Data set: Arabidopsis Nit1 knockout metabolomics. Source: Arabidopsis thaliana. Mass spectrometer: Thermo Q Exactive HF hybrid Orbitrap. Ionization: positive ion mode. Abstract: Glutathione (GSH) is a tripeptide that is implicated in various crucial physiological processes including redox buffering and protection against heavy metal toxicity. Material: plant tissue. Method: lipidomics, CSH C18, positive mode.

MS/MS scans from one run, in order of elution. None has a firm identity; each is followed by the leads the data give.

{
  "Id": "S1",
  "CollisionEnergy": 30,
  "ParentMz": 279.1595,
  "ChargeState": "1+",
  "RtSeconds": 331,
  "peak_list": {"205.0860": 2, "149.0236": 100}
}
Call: Tentatively Dibutyl phthalate, CCCCOC(=O)c1ccccc1C(=O)OCCCC or a related isomer (C16H22O4, [M+H]+). Class: Benzene and substituted derivatives.
Candidates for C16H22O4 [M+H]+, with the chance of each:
- Dibutyl phthalate, CCCCOC(=O)c1ccccc1C(=O)OCCCC 47%
- Diisobutyl phthalate, CC(C)COC(=O)c1ccccc1C(=O)OCC(C)C 6%
- Octyl hydrogen phthalate, CCCCCCCCOC(=O)c1ccccc1C(=O)O 5%
- something else 42%
Assigned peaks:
- 149.0236: C8H5O3+ (C8H18O lost)

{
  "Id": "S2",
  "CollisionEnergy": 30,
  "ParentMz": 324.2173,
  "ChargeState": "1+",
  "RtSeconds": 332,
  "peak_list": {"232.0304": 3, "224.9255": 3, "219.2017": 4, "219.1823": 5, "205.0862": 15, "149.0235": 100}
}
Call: Ion formula probably C18H30NO4+. Class: Benzene and substituted derivatives.
Assigned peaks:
- 149.0235: C8H5O3+ (C10H25NO lost)

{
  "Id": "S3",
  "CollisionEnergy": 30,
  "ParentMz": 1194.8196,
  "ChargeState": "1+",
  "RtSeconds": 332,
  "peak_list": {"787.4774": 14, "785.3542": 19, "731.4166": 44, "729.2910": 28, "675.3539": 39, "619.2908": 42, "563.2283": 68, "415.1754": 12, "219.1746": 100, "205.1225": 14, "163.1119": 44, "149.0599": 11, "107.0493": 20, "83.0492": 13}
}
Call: [M+NH4]+ of C73H108O12, probably Antioxidant 1010, CC(C)(C)c1cc(CCC(=O)OCC(COC(=O)CCc2cc(C(C)(C)C)c(O)c(C(C)(C)C)c2)(COC(=O)CCc2cc(C(C)(C)C)c(O)c(C(C)(C)C)c2)COC(=O)CCc2cc(C(C)(C)C)c(O)c(C(C)(C)C)c2)cc(C(C)(C)C)c1O.
Candidates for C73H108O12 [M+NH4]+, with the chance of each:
- Antioxidant 1010, CC(C)(C)c1cc(CCC(=O)OCC(COC(=O)CCc2cc(C(C)(C)C)c(O)c(C(C)(C)C)c2)(COC(=O)CCc2cc(C(C)(C)C)c(O)c(C(C)(C)C)c2)COC(=O)CCc2cc(C(C)(C)C)c(O)c(C(C)(C)C)c2)cc(C(C)(C)C)c1O 85%
- something else 15%
Assigned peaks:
- 83.0492: C5H7O+
- 107.0493: C7H7O+ hydroxybenzyl
- 149.0599: C9H9O2+
- 163.1119: C11H15O+
- 205.1225: C13H17O2+
- 219.1746: C15H23O+ (piece *Cc1cc(C(C)(C)C)c(O)c(C(C)(C)C)c1)
- 415.1754: C23H27O7+
- 675.3539: C40H51O9+
- 729.2910: C41H45O12+
- 731.4166: C44H59O9+
- 785.3542: C45H53O12+
- 787.4774: C48H67O9+
